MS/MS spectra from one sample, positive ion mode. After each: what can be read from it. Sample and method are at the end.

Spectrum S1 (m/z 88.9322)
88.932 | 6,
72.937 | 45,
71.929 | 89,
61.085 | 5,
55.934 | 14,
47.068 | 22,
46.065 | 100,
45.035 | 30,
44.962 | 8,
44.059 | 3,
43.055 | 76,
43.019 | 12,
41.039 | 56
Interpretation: Probably not a sample metabolite as such: iron adduct ion, FeHO2+. (p = 0.97).

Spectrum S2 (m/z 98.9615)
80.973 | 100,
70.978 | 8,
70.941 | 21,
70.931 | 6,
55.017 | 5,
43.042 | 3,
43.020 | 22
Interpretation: Reads as inorganic or metal-containing ion. (p = 0.80).

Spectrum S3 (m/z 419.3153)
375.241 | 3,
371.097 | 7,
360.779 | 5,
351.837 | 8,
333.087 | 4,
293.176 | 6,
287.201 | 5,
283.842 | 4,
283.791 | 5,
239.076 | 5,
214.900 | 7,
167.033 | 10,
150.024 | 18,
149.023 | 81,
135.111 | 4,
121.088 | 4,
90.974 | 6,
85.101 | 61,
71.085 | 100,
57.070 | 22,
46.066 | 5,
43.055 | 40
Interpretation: Fragments with one fitting formula: 85.101 C6H13+, 71.085 C5H11+, 43.055 C3H7+. Tentative formulas, best first: C26H43O4+ (score 0.79, explains 47%). If right, neutral C26H42O4, [M+H]+. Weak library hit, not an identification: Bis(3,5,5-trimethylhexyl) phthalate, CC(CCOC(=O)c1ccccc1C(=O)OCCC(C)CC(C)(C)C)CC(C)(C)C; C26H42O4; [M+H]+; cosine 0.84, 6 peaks.

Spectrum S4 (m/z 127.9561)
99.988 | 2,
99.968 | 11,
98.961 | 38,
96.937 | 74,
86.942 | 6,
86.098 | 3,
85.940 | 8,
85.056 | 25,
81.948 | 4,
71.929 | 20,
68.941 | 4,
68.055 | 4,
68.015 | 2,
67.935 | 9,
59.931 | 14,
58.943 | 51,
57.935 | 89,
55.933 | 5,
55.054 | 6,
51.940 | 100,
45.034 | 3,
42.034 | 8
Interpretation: Reads as inorganic or metal-containing ion. (p = 0.80).

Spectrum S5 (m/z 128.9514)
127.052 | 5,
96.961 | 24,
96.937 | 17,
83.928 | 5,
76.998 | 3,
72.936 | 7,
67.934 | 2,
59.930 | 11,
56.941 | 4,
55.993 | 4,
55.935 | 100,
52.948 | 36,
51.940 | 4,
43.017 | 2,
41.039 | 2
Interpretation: Reads as inorganic or metal-containing ion. (p = 0.80).

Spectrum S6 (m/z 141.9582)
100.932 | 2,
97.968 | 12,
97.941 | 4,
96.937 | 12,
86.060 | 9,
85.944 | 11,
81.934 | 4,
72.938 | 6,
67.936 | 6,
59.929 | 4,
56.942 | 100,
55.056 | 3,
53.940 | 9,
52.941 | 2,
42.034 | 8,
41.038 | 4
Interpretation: Reads as inorganic or metal-containing ion. (p = 0.80).

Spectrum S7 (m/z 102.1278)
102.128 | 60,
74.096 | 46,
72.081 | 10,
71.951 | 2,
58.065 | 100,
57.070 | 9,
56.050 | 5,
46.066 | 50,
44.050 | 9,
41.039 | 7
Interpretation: Losses from the precursor: C2H4 to 74.096, C4H8 to 46.066. Likely Triethylamine, CCN(CC)CC (C6H15N, [M+H]+). Class: Organonitrogen compounds. (p = 0.80).
Candidates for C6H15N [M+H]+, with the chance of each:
  Triethylamine, CCN(CC)CC, p=80%
  something else, p=20%

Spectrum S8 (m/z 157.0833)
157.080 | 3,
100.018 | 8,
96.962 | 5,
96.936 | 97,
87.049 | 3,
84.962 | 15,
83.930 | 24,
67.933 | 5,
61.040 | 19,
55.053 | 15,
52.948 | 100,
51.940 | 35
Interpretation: Reads as inorganic or metal-containing ion. (p = 0.80).

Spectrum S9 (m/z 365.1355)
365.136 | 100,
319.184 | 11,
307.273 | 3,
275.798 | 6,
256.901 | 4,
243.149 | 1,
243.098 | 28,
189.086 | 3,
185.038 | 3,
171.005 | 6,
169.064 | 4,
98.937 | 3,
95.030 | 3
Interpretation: Fragments: 243.098 C13H16NaO3+, 169.064 C12H9O+. Ion formula probably C20H22NaO5+. (p = 0.74).

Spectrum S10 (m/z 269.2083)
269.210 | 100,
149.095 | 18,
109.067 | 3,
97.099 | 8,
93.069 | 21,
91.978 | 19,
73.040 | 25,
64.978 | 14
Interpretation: No confident formula. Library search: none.

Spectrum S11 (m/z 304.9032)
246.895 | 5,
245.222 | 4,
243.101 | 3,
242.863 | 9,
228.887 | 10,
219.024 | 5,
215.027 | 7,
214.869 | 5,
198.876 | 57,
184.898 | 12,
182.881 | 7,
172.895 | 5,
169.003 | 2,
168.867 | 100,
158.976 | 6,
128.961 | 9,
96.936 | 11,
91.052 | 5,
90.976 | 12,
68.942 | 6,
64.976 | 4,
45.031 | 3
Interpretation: Reads as inorganic or metal-containing ion. (p = 0.80).

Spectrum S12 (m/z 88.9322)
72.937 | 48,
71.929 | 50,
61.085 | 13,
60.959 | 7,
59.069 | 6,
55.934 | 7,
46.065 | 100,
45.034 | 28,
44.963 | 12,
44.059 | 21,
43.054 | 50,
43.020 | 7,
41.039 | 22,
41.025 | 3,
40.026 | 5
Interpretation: Probably not a sample metabolite as such: iron adduct ion, FeHO2+. (p = 0.97).

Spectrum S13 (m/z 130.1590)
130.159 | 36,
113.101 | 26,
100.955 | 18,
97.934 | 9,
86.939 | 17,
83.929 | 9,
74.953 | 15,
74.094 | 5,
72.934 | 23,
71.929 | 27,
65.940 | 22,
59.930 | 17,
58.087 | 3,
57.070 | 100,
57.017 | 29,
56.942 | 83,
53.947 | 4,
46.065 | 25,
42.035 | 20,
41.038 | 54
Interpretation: Ion formula C8H20N+; adduct and structure open. Some main peaks are unassigned, so the spectrum may be mixed.

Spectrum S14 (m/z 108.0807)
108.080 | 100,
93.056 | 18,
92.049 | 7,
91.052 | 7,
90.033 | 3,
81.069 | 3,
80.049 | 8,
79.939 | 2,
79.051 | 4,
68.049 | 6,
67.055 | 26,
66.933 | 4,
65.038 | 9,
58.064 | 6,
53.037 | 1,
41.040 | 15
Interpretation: Losses from the precursor: HCN to 81.069, C2H4 to 80.049. Ion formula probably C7H10N+. The call may need more than this one scan. (p = 0.84).

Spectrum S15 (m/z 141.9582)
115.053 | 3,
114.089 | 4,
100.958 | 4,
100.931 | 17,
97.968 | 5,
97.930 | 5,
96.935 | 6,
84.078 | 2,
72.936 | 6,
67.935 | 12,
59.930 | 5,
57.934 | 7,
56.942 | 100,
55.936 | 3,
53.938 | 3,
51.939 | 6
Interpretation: Reads as inorganic or metal-containing ion. (p = 0.80).

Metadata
Source: Homo sapiens
MS platform: 6545 Q-TOF LC/MS
Study design: The study tests how chromatographic conditions affect compound identification in untargeted metabolomics of human samples. HILIC and reversed-phase LC were compared while varying injection volume, sample dilution, gradient length and iterative acquisition.
Title: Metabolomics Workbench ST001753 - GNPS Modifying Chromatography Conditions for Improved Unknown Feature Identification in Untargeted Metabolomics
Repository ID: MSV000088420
